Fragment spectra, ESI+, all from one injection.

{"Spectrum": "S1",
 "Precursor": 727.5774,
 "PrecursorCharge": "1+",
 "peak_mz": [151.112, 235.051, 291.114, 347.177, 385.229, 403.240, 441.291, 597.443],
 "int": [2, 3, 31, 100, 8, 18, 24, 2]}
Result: Ranked ion formulas (unconfirmed): C46H80O4P+, score 0.12. tR 65.6 min.

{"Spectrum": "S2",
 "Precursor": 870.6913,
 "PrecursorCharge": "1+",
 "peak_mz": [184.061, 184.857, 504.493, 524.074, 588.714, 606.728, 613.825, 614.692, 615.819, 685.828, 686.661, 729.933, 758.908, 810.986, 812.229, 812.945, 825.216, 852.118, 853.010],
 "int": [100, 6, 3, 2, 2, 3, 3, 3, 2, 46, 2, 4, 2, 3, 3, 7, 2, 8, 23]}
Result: Tentative composition C50H97NO8P+. Estimated probability 0.57. tR 65.7 min.

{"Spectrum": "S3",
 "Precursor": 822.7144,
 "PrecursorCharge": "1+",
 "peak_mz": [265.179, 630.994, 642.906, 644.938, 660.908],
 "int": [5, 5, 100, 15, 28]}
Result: The ion is C50H96NO7+. A better scan would help confirm this. Much of the strong signal is not assigned to this ion. tR 65.7 min.

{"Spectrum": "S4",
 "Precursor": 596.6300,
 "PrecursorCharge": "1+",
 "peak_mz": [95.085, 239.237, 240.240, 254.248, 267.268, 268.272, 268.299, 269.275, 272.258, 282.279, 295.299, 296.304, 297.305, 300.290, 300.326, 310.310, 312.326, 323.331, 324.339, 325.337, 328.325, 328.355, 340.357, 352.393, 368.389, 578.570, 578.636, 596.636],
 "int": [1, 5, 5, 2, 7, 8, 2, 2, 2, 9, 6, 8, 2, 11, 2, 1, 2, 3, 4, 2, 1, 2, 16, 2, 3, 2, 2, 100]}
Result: Small ions: 95.085 C7H11+. Ranked ion formulas (unconfirmed): C39H82NO2+, score 0.17. tR 65.7 min.

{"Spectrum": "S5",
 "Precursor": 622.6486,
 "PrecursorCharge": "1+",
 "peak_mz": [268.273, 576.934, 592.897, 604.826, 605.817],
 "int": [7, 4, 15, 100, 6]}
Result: Tentative composition C41H84NO2+. tR 65.8 min.

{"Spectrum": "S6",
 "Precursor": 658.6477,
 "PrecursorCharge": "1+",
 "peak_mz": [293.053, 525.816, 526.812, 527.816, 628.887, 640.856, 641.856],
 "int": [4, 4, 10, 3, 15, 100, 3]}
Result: The ion is C44H84NO2+. A better scan would help confirm this. Much of the strong signal is not assigned to this ion. tR 65.8 min.

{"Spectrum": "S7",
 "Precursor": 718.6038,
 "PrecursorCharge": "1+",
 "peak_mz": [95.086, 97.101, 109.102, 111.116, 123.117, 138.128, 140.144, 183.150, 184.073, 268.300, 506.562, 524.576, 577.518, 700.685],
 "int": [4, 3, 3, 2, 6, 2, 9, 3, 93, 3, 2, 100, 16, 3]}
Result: Small ions: 140.144 C9H18N+, 123.117 C9H15+. tR 65.8 min.

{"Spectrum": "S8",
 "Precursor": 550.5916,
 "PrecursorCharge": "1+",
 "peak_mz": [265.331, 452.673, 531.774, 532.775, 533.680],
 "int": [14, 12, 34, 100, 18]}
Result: Tentative composition C37H76NO+. tR 65.9 min.

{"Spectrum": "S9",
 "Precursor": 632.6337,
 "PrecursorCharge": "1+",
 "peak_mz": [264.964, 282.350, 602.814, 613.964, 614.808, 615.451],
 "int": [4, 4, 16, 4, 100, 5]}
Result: The ion is C42H82NO2+. A better scan would help confirm this. Much of the strong signal is not assigned to this ion. tR 65.9 min.

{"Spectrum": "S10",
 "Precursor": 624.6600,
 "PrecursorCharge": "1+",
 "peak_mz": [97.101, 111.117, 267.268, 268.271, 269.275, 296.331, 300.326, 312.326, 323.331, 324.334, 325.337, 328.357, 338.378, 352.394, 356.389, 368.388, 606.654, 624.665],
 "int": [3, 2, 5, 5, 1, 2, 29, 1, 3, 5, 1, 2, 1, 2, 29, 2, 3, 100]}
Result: Losses from the precursor: H2O to 606.654. Small ions: 111.117 C8H15+, 97.101 C7H13+. Ranked ion formulas (unconfirmed): C41H86NO2+, score 0.38. tR 65.9 min.

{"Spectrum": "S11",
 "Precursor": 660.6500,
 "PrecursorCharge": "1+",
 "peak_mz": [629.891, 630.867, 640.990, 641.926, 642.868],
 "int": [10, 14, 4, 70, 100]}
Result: Likely inorganic or metal-containing ion. Estimated probability 0.80. tR 65.9 min.

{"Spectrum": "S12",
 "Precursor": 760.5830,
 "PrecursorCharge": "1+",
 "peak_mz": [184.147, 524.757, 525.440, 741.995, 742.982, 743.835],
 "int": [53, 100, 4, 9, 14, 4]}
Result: Tentative composition C42H83NO8P+. A better scan would help confirm this. Much of the strong signal is not assigned to this ion. tR 66.0 min.

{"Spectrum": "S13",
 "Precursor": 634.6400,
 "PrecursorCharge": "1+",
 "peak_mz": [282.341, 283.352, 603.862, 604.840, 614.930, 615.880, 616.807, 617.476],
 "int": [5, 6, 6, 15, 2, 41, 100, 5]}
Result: Tentative composition C42H82NO2+. The selected precursor is its M+2 isotope peak. tR 66.0 min.

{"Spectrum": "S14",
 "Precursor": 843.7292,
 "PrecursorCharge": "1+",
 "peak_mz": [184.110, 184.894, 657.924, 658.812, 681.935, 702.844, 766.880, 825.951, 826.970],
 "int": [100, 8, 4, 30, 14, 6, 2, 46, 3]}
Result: Tentative composition C49H100N2O6P+. A better scan would help confirm this. Estimated probability 0.81. tR 66.0 min.

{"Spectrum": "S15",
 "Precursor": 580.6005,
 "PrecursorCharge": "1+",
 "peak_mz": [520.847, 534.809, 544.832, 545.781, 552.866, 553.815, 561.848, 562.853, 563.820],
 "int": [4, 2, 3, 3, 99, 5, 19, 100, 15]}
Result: The ion is C38H78NO2+. A better scan would help confirm this. tR 66.1 min.

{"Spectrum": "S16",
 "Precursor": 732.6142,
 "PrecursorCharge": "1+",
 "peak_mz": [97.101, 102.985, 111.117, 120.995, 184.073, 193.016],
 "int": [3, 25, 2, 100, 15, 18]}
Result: Tentative composition C42H86NO6S+. Estimated probability 0.68. tR 66.1 min.
Structure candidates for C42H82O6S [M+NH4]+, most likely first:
octadecyl 3-(3-octadecoxy-3-oxopropyl)sulfonylpropanoate, CCCCCCCCCCCCCCCCCCOC(=O)CCS(=O)(=O)CCC(=O)OCCCCCCCCCCCCCCCCCC, p=0.24
not listed, p=0.76

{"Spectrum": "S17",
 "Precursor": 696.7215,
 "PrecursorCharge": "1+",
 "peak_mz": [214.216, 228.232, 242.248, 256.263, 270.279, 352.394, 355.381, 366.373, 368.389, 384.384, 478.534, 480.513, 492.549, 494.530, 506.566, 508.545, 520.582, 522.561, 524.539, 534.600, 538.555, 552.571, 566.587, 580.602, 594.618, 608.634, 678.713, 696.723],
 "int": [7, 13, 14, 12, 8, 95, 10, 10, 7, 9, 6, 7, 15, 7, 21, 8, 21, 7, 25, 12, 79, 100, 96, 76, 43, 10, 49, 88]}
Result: Likely inorganic or metal-containing ion. Estimated probability 0.80. tR 66.2 min.

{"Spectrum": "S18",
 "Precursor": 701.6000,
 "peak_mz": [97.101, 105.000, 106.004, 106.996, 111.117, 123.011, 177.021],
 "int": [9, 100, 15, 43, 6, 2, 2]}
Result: Small ions: 111.117 C8H15+, 97.101 C7H13+. tR 66.2 min.

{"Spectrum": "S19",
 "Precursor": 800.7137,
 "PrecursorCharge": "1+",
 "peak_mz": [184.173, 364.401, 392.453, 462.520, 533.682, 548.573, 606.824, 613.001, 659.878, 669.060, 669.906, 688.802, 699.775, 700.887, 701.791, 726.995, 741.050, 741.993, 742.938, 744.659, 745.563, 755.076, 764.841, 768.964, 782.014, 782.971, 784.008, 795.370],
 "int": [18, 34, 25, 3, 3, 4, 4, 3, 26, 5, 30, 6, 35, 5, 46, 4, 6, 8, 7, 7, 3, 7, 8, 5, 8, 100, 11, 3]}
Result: Tentative composition C51H94NO5+. A better scan would help confirm this. Much of the strong signal is not assigned to this ion. tR 66.2 min.

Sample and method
Species: Homo sapiens
Mass spectrometer: LTQ Orbitrap Velos
Study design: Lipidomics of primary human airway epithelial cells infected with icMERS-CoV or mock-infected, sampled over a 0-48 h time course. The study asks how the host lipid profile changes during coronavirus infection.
Sample metadata: treatment: mock infection; method: lipidomics LC-MS/MS positive mode, HSS T3 column, LTQ Orbitrap Velos; time: 12 h; material: primary human airway epithelial cells
Data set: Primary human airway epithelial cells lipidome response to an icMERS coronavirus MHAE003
